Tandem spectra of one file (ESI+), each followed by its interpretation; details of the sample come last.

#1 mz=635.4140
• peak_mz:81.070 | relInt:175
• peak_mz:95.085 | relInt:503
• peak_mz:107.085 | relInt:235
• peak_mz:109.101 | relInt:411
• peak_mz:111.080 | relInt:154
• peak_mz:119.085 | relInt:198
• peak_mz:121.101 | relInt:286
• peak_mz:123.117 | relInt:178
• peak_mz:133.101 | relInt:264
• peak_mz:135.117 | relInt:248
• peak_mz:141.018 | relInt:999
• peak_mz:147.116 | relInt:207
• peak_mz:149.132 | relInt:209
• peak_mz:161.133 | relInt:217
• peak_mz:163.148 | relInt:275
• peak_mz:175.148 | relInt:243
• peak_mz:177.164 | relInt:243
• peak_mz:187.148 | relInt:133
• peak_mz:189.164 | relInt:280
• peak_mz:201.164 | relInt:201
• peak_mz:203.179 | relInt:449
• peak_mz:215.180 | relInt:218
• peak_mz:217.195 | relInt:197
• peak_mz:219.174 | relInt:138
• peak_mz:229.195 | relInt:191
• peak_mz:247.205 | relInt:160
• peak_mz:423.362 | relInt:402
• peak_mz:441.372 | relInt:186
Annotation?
Likely formula C36H58O9 ([M+H]+, ion C36H59O9+). Observed at 301 s.
Structure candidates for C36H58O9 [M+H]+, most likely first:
- soyasapogenol B 3-O-beta-glucuronide, CC1(C)CC(O)C2(C)CCC3(C)C(=CCC4C5(C)CCC(OC6OC(C(=O)O)C(O)C(O)C6O)C(C)(CO)C5CCC43C)C2C1 0.17
- none of these 0.83
Annotated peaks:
- 81.070 = C6H9+
- 95.085 = C7H11+
- 107.085 = C8H11+
- 109.101 = C8H13+
- 111.080 = C7H11O+
- 119.085 = C9H11+
- 121.101 = C9H13+
- 123.117 = C9H15+
- 133.101 = C10H13+
- 135.117 = C10H15+
- 141.018 = C6H5O4+
- 147.116 = C11H15+
- 149.132 = C11H17+
- 161.133 = C12H17+
- 163.148 = C12H19+
- 175.148 = C13H19+
- 177.164 = C13H21+
- 187.148 = C14H19+
- 189.164 = C14H21+
- 201.164 = C15H21+
- 203.179 = C15H23+
- 215.180 = C16H23+
- 217.195 = C16H25+
- 219.174 = C15H23O+
- 229.195 = C17H25+
- 247.205 = C17H27O+
- 423.362 = C30H47O+
- 441.372 = C30H49O2+ loss of C6H10O7

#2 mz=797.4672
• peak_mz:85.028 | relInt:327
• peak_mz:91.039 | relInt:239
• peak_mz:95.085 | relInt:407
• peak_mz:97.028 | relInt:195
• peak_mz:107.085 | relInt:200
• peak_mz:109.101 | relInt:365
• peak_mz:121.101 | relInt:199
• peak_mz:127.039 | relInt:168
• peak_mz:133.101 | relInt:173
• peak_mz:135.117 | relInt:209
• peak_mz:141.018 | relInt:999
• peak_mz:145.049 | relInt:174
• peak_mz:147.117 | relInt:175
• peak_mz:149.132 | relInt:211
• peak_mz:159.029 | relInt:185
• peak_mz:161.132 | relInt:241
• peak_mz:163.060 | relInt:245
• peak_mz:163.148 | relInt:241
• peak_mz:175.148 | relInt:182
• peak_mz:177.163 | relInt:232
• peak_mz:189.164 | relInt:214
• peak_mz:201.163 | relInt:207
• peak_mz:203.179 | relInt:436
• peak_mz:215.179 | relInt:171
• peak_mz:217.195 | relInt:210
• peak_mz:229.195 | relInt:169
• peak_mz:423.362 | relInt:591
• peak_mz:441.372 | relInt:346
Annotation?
Tentatively Soyasaponin III, CC1(C)CC(O)C2(C)CCC3(C)C(=CCC4C5(C)CCC(OC6OC(C(=O)O)C(O)C(O)C6OC6OC(CO)C(O)C(O)C6O)C(C)(CO)C5CCC43C)C2C1 or a related isomer (C42H68O14, [M+H]+). Observed at 301 s.
Structure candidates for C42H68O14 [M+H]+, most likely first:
- Soyasaponin III, CC1(C)CC(O)C2(C)CCC3(C)C(=CCC4C5(C)CCC(OC6OC(C(=O)O)C(O)C(O)C6OC6OC(CO)C(O)C(O)C6O)C(C)(CO)C5CCC43C)C2C1 0.29
- none of these 0.71
Annotated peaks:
- 85.028 = C4H5O2+
- 91.039 = C3H7O3+
- 95.085 = C7H11+
- 97.028 = C5H5O2+
- 107.085 = C8H11+
- 109.101 = C8H13+
- 121.101 = C9H13+
- 127.039 = C6H7O3+
- 133.101 = C10H13+
- 135.117 = C10H15+
- 141.018 = C6H5O4+
- 145.049 = C6H9O4+
- 147.117 = C11H15+
- 149.132 = C11H17+
- 159.029 = C6H7O5+
- 161.132 = C12H17+
- 163.060 = C6H11O5+
- 163.148 = C12H19+
- 175.148 = C13H19+
- 177.163 = C13H21+
- 189.164 = C14H21+
- 201.163 = C15H21+
- 203.179 = C15H23+
- 215.179 = C16H23+
- 217.195 = C16H25+
- 229.195 = C17H25+
- 423.362 = C30H47O+
- 441.372 = C30H49O2+

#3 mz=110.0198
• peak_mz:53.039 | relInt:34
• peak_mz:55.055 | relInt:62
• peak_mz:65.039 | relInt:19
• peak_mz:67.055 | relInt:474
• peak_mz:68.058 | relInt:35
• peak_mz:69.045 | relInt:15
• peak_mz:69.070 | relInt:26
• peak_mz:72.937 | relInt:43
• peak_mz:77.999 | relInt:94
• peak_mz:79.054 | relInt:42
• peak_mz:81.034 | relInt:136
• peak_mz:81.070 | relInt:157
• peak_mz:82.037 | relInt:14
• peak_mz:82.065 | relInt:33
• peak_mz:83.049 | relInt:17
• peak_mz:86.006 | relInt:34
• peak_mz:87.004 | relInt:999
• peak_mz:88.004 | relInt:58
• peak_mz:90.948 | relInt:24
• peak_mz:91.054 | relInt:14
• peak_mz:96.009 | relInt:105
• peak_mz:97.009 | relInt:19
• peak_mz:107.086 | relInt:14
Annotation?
Unassigned. Observed at 302 s.

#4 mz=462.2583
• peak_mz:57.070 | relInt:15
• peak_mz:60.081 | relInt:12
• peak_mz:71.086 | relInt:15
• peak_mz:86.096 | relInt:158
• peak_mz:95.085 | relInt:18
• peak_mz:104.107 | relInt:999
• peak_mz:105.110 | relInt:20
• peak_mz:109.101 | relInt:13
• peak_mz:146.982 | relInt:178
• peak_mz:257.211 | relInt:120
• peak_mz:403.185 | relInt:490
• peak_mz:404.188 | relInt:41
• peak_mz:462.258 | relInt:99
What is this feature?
Probably LPC 12:0, C20H42NO7P, as [M+Na]+. Observed at 303 s.
Annotated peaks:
- 86.096 = C5H12N+
- 104.107 = C5H14NO+
- 146.982 = C2H5NaO4P+
- 257.211 = C15H29O3+
- 403.185 = C17H33NaO7P+ loss of C3H9N
- 462.258 = C20H42NNaO7P+ precursor

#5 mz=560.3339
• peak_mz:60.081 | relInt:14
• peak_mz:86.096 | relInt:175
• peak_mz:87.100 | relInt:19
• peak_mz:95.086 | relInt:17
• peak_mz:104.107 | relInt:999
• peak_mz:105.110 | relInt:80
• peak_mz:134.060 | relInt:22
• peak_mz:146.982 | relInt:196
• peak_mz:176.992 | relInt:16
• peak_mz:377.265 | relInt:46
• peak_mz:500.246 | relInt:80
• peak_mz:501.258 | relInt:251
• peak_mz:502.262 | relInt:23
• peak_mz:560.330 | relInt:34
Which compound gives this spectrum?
Probably LPC 18:1;O, C26H52NO8P, as [M+Na]+. Observed at 304 s.
Annotated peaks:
- 86.096 = C5H12N+
- 104.107 = C5H14NO+
- 146.982 = C2H5NaO4P+
- 377.265 = C21H38NaO4+ loss of C5H14NO4P
- 501.258 = C23H43NaO8P+ loss of C3H9N
- 560.330 = C26H52NNaO8P+ precursor

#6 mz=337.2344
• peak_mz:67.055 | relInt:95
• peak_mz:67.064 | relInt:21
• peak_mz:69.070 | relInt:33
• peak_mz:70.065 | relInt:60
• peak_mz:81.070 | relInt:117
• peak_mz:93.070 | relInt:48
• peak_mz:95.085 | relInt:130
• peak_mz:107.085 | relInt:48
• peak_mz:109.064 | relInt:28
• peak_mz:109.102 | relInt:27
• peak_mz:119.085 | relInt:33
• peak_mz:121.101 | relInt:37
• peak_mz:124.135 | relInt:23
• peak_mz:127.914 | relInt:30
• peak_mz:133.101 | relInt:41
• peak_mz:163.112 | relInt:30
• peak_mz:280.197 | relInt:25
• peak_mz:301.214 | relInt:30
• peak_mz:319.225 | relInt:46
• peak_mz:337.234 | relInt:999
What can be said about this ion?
Mass differences fit 2 H2O to 301.214. By mass alone: 133.101 C10H13+, 121.101 C9H13+, 109.102 C8H13+, 107.085 C8H11+, 95.085 C7H11+, 93.070 C7H9+, 81.070 C6H9+, 70.065 C4H8N+, 69.070 C5H9+, 67.055 C5H7+. Observed at 305 s.

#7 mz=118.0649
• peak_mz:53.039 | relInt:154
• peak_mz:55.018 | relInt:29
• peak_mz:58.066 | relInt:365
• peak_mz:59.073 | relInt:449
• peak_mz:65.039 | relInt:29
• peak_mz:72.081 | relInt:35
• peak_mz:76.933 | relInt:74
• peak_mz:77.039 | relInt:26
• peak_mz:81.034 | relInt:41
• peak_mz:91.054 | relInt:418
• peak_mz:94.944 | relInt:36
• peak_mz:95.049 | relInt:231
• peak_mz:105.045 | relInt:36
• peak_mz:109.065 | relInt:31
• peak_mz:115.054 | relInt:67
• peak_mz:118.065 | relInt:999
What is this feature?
Composition C8H8N+; not identified further. Observed at 306 s.

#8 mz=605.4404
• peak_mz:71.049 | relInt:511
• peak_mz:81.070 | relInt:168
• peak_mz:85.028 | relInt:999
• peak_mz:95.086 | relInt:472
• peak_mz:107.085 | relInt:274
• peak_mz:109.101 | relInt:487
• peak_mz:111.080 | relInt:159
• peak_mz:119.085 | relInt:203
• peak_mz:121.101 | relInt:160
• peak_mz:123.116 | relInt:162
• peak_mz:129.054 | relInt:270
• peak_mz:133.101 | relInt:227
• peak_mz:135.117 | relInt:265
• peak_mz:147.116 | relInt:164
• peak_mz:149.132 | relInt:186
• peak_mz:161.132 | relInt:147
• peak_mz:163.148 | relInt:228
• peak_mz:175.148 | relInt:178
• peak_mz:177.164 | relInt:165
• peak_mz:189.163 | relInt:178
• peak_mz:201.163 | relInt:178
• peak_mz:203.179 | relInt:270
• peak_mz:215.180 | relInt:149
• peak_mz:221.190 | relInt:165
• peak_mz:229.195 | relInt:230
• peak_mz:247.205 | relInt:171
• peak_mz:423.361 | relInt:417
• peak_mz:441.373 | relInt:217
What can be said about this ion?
Likely formula C36H60O7 ([M+H]+, ion C36H61O7+). Observed at 306 s.
Annotated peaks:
- 71.049 = C4H7O+
- 81.070 = C6H9+
- 85.028 = C4H5O2+
- 95.086 = C7H11+
- 107.085 = C8H11+
- 109.101 = C8H13+
- 111.080 = C7H11O+
- 119.085 = C9H11+
- 121.101 = C9H13+
- 123.116 = C9H15+
- 129.054 = C6H9O3+
- 133.101 = C10H13+
- 135.117 = C10H15+
- 147.116 = C11H15+
- 149.132 = C11H17+
- 161.132 = C12H17+
- 163.148 = C12H19+
- 175.148 = C13H19+
- 177.164 = C13H21+
- 189.163 = C14H21+
- 201.163 = C15H21+
- 203.179 = C15H23+
- 215.180 = C16H23+
- 221.190 = C15H25O+
- 229.195 = C17H25+
- 247.205 = C17H27O+
- 423.361 = C30H47O+ loss of C6H14O6
- 441.373 = C30H49O2+ loss of C6H12O5

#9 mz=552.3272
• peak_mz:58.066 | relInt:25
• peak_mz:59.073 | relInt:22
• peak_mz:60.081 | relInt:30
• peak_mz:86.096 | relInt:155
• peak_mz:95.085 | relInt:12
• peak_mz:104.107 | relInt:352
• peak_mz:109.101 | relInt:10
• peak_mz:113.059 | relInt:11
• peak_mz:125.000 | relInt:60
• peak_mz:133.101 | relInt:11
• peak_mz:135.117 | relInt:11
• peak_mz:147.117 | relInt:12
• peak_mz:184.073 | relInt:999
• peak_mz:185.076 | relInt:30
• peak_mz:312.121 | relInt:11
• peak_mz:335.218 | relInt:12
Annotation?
Tentatively the lipid LPC 18:2;O2 (C26H50NO9P, [M+H]+). Observed at 307 s.
Annotated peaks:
- 86.096 = C5H12N+
- 104.107 = C5H14NO+
- 125.000 = C2H6O4P+
- 184.073 = C5H15NO4P+

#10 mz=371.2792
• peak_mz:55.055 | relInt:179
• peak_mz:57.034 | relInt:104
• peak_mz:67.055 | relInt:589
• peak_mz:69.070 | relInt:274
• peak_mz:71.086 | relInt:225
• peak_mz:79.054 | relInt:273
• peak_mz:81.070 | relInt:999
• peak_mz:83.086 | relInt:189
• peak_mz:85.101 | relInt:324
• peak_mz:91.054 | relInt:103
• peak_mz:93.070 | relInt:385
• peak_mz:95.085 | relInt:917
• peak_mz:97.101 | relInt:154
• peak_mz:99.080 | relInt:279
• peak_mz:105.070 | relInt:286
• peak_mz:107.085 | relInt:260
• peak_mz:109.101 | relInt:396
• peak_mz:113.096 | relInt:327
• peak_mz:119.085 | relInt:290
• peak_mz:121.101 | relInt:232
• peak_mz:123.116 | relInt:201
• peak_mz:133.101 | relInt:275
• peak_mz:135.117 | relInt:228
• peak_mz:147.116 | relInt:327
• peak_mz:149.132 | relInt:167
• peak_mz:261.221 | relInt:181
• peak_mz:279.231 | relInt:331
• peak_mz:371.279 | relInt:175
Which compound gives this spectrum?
Likely formula C21H38O5 ([M+H]+, ion C21H39O5+). Observed at 308 s.
Annotated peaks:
- 55.055 = C4H7+
- 57.034 = C3H5O+
- 67.055 = C5H7+
- 69.070 = C5H9+
- 71.086 = C5H11+
- 79.054 = C6H7+
- 81.070 = C6H9+
- 83.086 = C6H11+
- 85.101 = C6H13+
- 91.054 = C7H7+
- 93.070 = C7H9+
- 95.085 = C7H11+
- 97.101 = C7H13+
- 99.080 = C6H11O+
- 105.070 = C8H9+
- 107.085 = C8H11+
- 109.101 = C8H13+
- 113.096 = C7H13O+
- 119.085 = C9H11+
- 121.101 = C9H13+
- 123.116 = C9H15+
- 133.101 = C10H13+
- 135.117 = C10H15+
- 147.116 = C11H15+
- 149.132 = C11H17+
- 261.221 = C18H29O+ loss of C3H10O4
- 279.231 = C18H31O2+ loss of C3H8O3
- 371.279 = C21H39O5+ precursor

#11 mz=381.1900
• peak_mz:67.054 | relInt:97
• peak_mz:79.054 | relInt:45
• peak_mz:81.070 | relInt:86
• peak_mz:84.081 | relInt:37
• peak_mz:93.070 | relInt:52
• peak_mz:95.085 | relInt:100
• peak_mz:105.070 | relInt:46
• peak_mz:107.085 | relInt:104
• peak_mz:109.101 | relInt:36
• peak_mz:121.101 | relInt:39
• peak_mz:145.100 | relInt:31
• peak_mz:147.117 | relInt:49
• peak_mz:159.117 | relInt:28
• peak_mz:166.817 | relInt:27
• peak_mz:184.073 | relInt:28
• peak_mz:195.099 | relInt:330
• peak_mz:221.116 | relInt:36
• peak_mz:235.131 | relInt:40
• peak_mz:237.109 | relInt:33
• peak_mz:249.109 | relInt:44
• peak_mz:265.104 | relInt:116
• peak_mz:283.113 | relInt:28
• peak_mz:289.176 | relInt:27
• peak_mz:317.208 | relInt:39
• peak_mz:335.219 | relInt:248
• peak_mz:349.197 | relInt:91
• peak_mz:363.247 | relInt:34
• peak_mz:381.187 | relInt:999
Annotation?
Mass differences fit C6H10O4 to 235.131. By mass alone: 159.117 C12H15+, 147.117 C11H15+, 121.101 C9H13+, 109.101 C8H13+, 107.085 C8H11+, 105.070 C8H9+, 95.085 C7H11+, 93.070 C7H9+, 84.081 C5H10N+, 81.070 C6H9+, 79.054 C6H7+, 67.054 C5H7+. Observed at 309 s.

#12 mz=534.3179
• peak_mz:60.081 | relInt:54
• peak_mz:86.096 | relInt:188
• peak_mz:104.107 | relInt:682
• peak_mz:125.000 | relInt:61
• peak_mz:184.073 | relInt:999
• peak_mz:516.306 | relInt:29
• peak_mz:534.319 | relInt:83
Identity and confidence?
Probably PC 18:2, C26H48NO8P, as [M+H]+. Observed at 312 s.
Annotated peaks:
- 60.081 = C3H10N+
- 86.096 = C5H12N+
- 104.107 = C5H14NO+
- 125.000 = C2H6O4P+
- 184.073 = C5H15NO4P+
- 534.319 = C26H49NO8P+ precursor

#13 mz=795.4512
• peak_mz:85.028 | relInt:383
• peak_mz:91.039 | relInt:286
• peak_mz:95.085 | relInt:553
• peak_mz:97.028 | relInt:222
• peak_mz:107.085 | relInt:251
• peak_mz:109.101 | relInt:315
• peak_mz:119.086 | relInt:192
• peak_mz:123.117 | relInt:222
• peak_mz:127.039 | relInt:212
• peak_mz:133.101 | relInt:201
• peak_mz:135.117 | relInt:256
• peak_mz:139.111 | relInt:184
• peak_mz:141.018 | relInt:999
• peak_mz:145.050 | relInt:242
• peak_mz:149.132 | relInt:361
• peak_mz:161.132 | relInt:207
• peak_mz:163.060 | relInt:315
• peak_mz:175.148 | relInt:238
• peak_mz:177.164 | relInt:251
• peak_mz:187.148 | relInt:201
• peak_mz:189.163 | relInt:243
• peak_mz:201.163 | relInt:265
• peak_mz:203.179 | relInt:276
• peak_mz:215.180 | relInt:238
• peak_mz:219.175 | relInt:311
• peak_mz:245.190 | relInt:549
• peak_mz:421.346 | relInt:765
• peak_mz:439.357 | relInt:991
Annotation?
Likely formula C42H66O14 ([M+H]+, ion C42H67O14+). Observed at 314 s.
Structure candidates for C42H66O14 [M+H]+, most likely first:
- CC1(C)CC(=O)C2(C)CCC3(C)C(=CCC4C5(C)CCC(OC6OC(C(=O)O)C(O)C(O)C6OC6OC(CO)C(O)C(O)C6O)C(C)(CO)C5CCC43C)C2C1 0.14
- none of these 0.86
Annotated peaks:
- 85.028 = C4H5O2+
- 91.039 = C3H7O3+
- 95.085 = C7H11+
- 97.028 = C5H5O2+
- 107.085 = C8H11+
- 109.101 = C8H13+
- 119.086 = C9H11+
- 123.117 = C9H15+
- 127.039 = C6H7O3+
- 133.101 = C10H13+
- 135.117 = C10H15+
- 139.111 = C9H15O+
- 141.018 = C6H5O4+
- 145.050 = C6H9O4+
- 149.132 = C11H17+
- 161.132 = C12H17+
- 163.060 = C6H11O5+
- 175.148 = C13H19+
- 177.164 = C13H21+
- 187.148 = C14H19+
- 189.163 = C14H21+
- 201.163 = C15H21+
- 203.179 = C15H23+
- 215.180 = C16H23+
- 219.175 = C15H23O+
- 245.190 = C17H25O+
- 421.346 = C30H45O+
- 439.357 = C30H47O2+

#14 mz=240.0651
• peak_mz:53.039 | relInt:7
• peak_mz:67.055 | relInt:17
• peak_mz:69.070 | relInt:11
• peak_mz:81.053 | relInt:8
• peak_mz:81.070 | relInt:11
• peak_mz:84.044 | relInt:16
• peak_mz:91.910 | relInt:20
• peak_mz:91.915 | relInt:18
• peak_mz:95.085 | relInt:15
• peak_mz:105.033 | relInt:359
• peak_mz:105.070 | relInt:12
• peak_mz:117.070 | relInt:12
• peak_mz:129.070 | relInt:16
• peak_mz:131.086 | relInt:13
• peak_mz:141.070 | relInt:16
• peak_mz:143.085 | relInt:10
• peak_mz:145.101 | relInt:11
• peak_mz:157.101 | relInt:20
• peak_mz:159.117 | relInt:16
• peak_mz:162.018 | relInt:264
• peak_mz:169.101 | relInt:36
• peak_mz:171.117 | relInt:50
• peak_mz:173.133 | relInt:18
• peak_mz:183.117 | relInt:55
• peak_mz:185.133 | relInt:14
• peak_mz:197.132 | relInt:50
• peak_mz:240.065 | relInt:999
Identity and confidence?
Best ion formula, uncertain: C14H10NO3+. Observed at 314 s.
Structure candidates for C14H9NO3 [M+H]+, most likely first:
- 6-Benzoyl-2(3H)-benzoxazolone, O=C(c1ccccc1)c1ccc2nc(O)oc2c1 0.14
- none of these 0.86
Annotated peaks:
- 105.033 = C7H5O+ loss of C7H5NO2
- 141.070 = C11H9+ loss of C3HNO3
- 240.065 = C14H10NO3+ precursor

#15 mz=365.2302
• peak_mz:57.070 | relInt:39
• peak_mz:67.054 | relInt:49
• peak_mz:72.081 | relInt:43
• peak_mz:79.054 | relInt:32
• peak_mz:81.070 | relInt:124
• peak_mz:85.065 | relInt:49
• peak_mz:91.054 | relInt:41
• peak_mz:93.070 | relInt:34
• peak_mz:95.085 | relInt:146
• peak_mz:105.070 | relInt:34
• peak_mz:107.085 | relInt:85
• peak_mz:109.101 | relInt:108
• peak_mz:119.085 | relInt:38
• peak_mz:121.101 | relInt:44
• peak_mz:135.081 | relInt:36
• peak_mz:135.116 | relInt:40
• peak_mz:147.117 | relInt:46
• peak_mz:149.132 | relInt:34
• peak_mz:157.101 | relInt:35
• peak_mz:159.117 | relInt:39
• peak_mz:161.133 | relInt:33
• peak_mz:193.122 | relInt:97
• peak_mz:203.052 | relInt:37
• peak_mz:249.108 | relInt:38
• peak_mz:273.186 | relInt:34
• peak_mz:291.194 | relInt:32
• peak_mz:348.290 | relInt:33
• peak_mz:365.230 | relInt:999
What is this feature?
Best ion formula, uncertain: C21H33O5+. A better scan would help confirm this. Observed at 316 s.
Annotated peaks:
- 57.070 = C4H9+
- 67.054 = C5H7+
- 79.054 = C6H7+
- 81.070 = C6H9+
- 85.065 = C5H9O+
- 91.054 = C7H7+
- 93.070 = C7H9+
- 95.085 = C7H11+
- 105.070 = C8H9+
- 107.085 = C8H11+
- 109.101 = C8H13+
- 119.085 = C9H11+
- 121.101 = C9H13+
- 135.081 = C9H11O+
- 135.116 = C10H15+
- 147.117 = C11H15+
- 149.132 = C11H17+
- 157.101 = C12H13+
- 159.117 = C12H15+
- 161.133 = C12H17+
- 193.122 = C12H17O2+ loss of C9H16O3
- 273.186 = C18H25O2+ loss of C3H8O3
- 365.230 = C21H33O5+ precursor

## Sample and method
Source given for the study: C57BL/6N
Mass spectrometer: Q Exactive
Run details: method: C18 reverse phase, positive mode, Q Exactive; extract: methanol-water (1:1); time: post stress; latitude and longitude as deposited: 42.06 N, 87.67 W; material: control food
Data set: ONR Primary - Stool
